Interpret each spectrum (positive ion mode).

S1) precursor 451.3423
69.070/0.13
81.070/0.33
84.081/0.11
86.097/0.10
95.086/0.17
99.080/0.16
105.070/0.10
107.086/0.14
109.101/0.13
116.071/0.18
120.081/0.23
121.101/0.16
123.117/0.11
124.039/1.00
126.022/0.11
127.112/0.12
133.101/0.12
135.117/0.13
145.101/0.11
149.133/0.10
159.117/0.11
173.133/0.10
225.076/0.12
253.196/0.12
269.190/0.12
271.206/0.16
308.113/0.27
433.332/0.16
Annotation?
Neutral losses: H2O to 433.332. Small ions: 124.039 C6H6NO2+, 120.081 C8H10N+, 116.071 C5H10NO2+, 95.086 C7H11+, 81.070 C6H9+. Possible markers: 120.081 (phenylalanine immonium). RT = 3.1 min

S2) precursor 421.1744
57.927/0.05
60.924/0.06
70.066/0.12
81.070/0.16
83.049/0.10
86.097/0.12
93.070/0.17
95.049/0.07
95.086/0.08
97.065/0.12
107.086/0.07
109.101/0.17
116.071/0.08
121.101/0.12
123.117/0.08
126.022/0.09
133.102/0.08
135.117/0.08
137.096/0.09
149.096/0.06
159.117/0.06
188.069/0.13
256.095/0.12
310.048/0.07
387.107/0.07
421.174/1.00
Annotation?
Best ion formula, uncertain: C22H26N2NaO5+. Another ion of the same compound would help confirm this. Estimated probability 0.56. RT = 2.8 min

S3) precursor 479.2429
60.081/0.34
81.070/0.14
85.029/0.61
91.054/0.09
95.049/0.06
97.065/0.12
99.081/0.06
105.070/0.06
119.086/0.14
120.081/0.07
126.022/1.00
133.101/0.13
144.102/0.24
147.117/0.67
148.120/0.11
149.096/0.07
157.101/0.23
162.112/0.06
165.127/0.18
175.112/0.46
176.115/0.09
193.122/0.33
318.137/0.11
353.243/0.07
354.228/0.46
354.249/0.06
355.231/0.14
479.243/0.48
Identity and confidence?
Small ions: 157.101 C12H13+, 147.117 C11H15+, 144.102 C7H14NO2+, 85.029 C4H5O2+, 60.081 C3H10N+. Possible markers: 85.029 (the acylcarnitine marker). Candidate ion formulas, none certain: C21H39N2O8S+ 0.62. RT = 2.8 min

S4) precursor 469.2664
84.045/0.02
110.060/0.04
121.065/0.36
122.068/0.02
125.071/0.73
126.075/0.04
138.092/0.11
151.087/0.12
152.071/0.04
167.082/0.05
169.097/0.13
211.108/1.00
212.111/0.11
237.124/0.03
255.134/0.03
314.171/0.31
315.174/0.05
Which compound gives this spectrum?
Small ions: 169.097 C8H13N2O2+, 151.087 C8H11N2O+, 138.092 C8H12NO+, 125.071 C6H9N2O+, 121.065 C8H9O+. Candidate ion formulas, none certain: C22H37N4O7+ 0.35. RT = 0.4 min

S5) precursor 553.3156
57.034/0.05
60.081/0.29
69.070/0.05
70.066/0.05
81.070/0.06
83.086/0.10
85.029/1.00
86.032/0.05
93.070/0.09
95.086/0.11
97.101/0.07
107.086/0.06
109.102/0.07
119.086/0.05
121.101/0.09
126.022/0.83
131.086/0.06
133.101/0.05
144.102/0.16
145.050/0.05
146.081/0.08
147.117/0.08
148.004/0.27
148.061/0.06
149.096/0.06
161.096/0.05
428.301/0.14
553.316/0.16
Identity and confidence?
Best ion formula, uncertain: C25H49N2O9S+. Estimated probability 0.56. RT = 3.2 min.
Structure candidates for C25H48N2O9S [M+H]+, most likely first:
  C[N+](C)(C)CC(CC(=O)[O-])OC(=O)CC(O)CCCCCCCCCCCCC(=O)NCCS(=O)(=O)O (in silico): 12%
  not listed: 88%

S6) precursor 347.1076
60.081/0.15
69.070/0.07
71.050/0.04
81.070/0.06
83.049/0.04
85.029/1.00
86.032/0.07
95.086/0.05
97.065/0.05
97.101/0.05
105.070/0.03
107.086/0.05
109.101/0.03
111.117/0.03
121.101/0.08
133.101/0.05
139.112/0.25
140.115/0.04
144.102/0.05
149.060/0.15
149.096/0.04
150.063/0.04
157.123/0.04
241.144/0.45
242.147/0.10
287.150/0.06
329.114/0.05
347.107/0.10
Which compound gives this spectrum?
Small ions: 139.112 C9H15O+, 121.101 C9H13+, 85.029 C4H5O2+, 69.070 C5H9+, 60.081 C3H10N+. Possible markers: 85.029 (the acylcarnitine marker). RT = 2.7 min

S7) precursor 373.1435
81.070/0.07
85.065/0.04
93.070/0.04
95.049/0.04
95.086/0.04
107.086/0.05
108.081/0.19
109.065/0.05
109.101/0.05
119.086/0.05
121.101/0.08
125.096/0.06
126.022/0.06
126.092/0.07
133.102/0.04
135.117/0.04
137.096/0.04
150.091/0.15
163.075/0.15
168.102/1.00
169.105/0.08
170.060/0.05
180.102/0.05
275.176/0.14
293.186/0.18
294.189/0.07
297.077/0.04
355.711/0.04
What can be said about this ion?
Neutral losses: SO3 to 293.186. Small ions: 150.091 C9H12NO+, 126.092 C7H12NO+, 121.101 C9H13+, 108.081 C7H10N+, 81.070 C6H9+. Candidate ion formulas, none certain: C16H25N2O6S+ 0.51. The first would be C16H24N2O6S as [M+H]+. RT = 2.8 min

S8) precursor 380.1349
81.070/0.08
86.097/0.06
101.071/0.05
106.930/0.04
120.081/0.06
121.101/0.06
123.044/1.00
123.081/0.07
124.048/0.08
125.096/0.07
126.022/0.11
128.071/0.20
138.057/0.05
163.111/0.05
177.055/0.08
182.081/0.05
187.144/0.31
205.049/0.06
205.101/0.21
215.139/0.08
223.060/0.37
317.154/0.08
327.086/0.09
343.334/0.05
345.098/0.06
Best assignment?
Small ions: 128.071 C6H10NO2+, 125.096 C8H13O+, 123.081 C8H11O+, 123.044 C7H7O2+, 81.070 C6H9+. RT = 2.6 min

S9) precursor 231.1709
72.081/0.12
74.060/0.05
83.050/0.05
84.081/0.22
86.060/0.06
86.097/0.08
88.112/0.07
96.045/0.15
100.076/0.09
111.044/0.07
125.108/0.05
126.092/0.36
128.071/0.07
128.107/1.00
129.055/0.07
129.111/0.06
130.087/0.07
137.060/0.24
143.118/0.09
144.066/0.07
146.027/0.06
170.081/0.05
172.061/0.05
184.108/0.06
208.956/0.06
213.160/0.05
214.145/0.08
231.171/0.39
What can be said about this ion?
Best ion formula, uncertain: C11H23N2O3+. The call may need more than this one scan. Estimated probability 0.80. RT = 0.5 min

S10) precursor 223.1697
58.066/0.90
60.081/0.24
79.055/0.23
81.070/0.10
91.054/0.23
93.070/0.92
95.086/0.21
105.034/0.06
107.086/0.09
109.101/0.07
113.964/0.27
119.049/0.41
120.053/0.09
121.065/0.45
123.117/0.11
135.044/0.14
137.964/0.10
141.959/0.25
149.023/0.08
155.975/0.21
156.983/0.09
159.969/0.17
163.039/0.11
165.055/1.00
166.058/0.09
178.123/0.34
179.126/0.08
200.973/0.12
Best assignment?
Best ion formula, uncertain: C14H23O2+. Much of the strong signal is not assigned to this ion. RT = 2.4 min

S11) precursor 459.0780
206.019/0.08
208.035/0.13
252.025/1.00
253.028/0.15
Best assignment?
Candidate ion formulas, none certain: C22H20ClN2O5S+ 0.25. RT = 1.8 min

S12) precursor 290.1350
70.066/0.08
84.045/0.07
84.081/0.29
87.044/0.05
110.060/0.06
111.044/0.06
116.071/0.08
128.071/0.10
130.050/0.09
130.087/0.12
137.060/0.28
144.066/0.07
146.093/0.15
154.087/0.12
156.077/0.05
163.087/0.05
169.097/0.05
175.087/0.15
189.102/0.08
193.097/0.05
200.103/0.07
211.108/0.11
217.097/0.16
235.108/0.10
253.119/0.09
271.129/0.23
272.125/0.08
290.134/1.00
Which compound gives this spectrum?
Neutral losses: H2O to 272.125. Best ion formula, uncertain: C11H20N3O6+. Estimated probability 0.66. RT = 0.3 min

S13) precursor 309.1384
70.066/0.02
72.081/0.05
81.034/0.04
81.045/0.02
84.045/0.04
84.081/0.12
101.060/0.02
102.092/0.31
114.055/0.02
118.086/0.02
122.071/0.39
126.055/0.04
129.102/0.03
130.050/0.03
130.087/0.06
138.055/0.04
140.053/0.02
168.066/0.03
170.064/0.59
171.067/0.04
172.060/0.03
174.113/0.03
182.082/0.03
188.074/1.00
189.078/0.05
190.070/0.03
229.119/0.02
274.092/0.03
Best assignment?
Tentatively Cc1ncc(C[n+]2c(CCO)sc(CCO)c2C)c(N)n1 or a related isomer (C14H21N4O2S, [M]+). Estimated probability 0.51. RT = 0.3 min.
Structure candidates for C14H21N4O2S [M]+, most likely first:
  Cc1ncc(C[n+]2c(CCO)sc(CCO)c2C)c(N)n1: 40%
  Cc1ncc(C[n+]2c(C(C)O)sc(CCO)c2C)c(N)n1: 6%
  not listed: 54%

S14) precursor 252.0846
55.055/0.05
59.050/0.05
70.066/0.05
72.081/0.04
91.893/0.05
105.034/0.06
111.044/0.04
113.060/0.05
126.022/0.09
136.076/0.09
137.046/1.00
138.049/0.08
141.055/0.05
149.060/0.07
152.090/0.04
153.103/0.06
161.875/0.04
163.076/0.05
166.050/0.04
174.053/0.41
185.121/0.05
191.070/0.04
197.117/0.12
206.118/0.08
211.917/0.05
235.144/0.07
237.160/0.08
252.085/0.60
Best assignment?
Best ion formula, uncertain: C10H15NNaO5+. Another ion of the same compound would help confirm this. RT = 0.5 min

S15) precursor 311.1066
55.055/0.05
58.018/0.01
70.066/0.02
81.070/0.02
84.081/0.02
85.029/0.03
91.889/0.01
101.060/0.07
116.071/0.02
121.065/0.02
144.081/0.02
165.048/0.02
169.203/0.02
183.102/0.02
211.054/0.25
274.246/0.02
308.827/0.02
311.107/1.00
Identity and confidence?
Small ions: 121.065 C8H9O+, 101.060 C5H9O2+, 85.029 C4H5O2+, 81.070 C6H9+, 55.055 C4H7+. Candidate ion formulas, none certain: C14H19N2O4S+ 0.84. The first would be C14H18N2O4S as [M+H]+. RT = 2.1 min

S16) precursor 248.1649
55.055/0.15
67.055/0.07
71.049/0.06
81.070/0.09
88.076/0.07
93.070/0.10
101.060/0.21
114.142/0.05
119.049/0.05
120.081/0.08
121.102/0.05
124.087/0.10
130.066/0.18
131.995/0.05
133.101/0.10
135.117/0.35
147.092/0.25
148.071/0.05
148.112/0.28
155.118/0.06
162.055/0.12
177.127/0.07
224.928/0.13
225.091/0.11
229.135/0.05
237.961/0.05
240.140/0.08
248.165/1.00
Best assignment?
Best ion formula, uncertain: C15H22NO2+. Estimated probability 0.69. RT = 2.2 min

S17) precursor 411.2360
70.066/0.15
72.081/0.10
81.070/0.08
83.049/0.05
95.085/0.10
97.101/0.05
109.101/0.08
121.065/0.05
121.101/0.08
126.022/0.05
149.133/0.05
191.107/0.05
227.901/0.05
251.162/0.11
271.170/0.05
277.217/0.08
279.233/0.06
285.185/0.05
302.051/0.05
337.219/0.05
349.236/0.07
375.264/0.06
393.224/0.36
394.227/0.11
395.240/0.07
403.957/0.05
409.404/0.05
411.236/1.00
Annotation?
Neutral losses: H2O to 393.224. Small ions: 121.101 C9H13+, 109.101 C8H13+, 95.085 C7H11+, 72.081 C4H10N+, 70.066 C4H8N+. Possible markers: 70.066 (proline immonium). RT = 3.0 min

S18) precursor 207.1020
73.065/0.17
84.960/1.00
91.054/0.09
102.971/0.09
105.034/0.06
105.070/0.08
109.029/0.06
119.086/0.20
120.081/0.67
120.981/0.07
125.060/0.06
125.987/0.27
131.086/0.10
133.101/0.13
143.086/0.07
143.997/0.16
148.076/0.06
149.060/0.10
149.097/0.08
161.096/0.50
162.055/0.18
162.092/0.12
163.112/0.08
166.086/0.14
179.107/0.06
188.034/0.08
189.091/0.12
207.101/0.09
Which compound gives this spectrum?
Neutral losses: H2O to 189.091, CH2O2 to 161.096, C2H2O3 to 133.101. Small ions: 133.101 C10H13+, 131.086 C10H11+, 119.086 C9H11+, 91.054 C7H7+, 73.065 C4H9O+. RT = 2.5 min

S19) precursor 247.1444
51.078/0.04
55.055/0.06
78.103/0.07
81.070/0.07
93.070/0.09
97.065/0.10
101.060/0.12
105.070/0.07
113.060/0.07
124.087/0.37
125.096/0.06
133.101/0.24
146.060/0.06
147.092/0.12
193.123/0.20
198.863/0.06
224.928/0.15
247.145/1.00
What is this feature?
Small ions: 147.092 C9H11N2+, 133.101 C10H13+, 124.087 C6H10N3+, 101.060 C5H9O2+, 97.065 C6H9O+. RT = 2.3 min

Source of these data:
Organism or sample type: Mus musculus
Instrument: Q Exactive
Preparation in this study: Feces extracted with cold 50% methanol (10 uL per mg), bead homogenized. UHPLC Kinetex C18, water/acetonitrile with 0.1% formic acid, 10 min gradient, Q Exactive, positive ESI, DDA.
Material: feces
Method: C18 positive mode DDA Q Exactive
Study: Maternal Infant Mouse Antibiotics
